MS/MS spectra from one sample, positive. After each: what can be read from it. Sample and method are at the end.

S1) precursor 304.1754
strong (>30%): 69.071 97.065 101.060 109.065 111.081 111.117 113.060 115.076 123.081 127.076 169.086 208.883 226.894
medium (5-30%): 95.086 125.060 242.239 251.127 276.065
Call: Ion formula probably C14H26NO6+. RT 443 s.
Peaks:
- 169.086 C9H13O3+
- 127.076 C7H11O2+
- 125.060 C7H9O2+
- 123.081 C8H11O+
- 115.076 C6H11O2+
- 113.060 C6H9O2+
- 111.117 C8H15+
- 111.081 C7H11O+
- 109.065 C7H9O+
- 101.060 C5H9O2+
- 97.065 C6H9O+
- 95.086 C7H11+
- 69.071 C5H9+

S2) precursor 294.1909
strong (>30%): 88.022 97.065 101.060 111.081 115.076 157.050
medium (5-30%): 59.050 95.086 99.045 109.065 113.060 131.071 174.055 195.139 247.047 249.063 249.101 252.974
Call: By mass alone: 131.071 C6H11O3+, 115.076 C6H11O2+, 111.081 C7H11O+, 109.065 C7H9O+, 101.060 C5H9O2+, 97.065 C6H9O+, 95.086 C7H11+, 59.050 C3H7O+. No confident formula. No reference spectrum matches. RT 442 s.

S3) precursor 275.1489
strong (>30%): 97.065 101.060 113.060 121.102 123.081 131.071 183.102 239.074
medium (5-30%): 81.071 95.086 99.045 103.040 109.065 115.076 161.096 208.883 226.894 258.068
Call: Ion formula probably C13H23O6+. RT 440 s.
Peaks:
- 183.102 C10H15O3+ (loss of C3H8O3)
- 161.096 C11H13O+
- 131.071 C6H11O3+
- 123.081 C8H11O+
- 121.102 C9H13+
- 115.076 C6H11O2+
- 113.060 C6H9O2+
- 109.065 C7H9O+
- 103.040 C4H7O3+
- 101.060 C5H9O2+
- 99.045 C5H7O2+
- 97.065 C6H9O+
- 95.086 C7H11+
- 81.071 C6H9+

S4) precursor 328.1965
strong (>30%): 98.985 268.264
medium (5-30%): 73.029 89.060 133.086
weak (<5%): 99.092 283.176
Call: The ion is C13H30NO8+. This scan alone may not settle the call. Some main peaks are unassigned, so the spectrum may be mixed. RT 442 s.

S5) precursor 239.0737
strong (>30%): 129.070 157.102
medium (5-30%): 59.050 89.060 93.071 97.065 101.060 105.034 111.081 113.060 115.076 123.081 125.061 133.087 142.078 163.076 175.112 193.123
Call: Formula candidates: C12H15O3S+ (score 0.76, explains 92%). If C12H15O3S+: peaks explained: 175.112 C12H15O+, 163.076 C10H11O2+, 157.102 C12H13+, 129.070 C10H9+, 125.061 C7H9O2+, 123.081 C8H11O+, 115.076 C6H11O2+, 113.060 C6H9O2+, 111.081 C7H11O+, 105.034 C7H5O+, 101.060 C5H9O2+, 97.065 C6H9O+, 93.071 C7H9+, 59.050 C3H7O+. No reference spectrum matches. RT 443 s.

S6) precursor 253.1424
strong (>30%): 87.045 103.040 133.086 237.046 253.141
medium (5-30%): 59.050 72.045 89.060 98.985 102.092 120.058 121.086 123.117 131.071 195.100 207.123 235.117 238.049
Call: Ion formula probably C12H22NaO4+. This ion alone may not settle the call. RT 442 s.
Peaks:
- 253.141 precursor
- 195.100 C9H16NaO3+ (loss of C3H6O)
- 133.086 C6H13O3+
- 131.071 C6H11O3+
- 123.117 C9H15+
- 121.086 C5H13O3+
- 120.058 C8H8O+•
- 103.040 C4H7O3+
- 89.060 C4H9O2+
- 87.045 C4H7O2+
- 59.050 C3H7O+

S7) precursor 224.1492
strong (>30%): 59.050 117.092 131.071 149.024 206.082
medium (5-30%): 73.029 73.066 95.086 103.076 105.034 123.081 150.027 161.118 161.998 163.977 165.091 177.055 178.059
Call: Ion formula probably C9H22NO5+. This ion alone may not settle the call. RT 442 s.
Peaks:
- 161.118 C8H17O3+ (loss of CH5NO2)
- 131.071 C6H11O3+ (loss of C3H11NO2)
- 123.081 C8H11O+
- 117.092 C6H13O2+
- 105.034 C7H5O+
- 103.076 C5H11O2+
- 95.086 C7H11+
- 73.066 C4H9O+
- 73.029 C3H5O2+
- 59.050 C3H7O+

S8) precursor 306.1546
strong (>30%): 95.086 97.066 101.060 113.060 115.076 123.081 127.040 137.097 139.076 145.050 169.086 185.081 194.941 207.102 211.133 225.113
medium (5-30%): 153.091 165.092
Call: Ion formula probably C13H24NO7+. RT 442 s.
Peaks:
- 225.113 C12H17O4+ (loss of CH7NO3)
- 211.133 C12H19O3+ (loss of CH5NO4)
- 207.102 C12H15O3+ (loss of CH9NO4)
- 185.081 C9H13O4+
- 169.086 C9H13O3+
- 165.092 C10H13O2+
- 153.091 C9H13O2+
- 145.050 C6H9O4+
- 139.076 C8H11O2+
- 137.097 C9H13O+
- 127.040 C6H7O3+
- 123.081 C8H11O+
- 115.076 C6H11O2+
- 113.060 C6H9O2+
- 101.060 C5H9O2+
- 97.066 C6H9O+
- 95.086 C7H11+

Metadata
Source given for the study: environmental samples
Method: amino acid targeted analysis
Material: fracking fluid
Data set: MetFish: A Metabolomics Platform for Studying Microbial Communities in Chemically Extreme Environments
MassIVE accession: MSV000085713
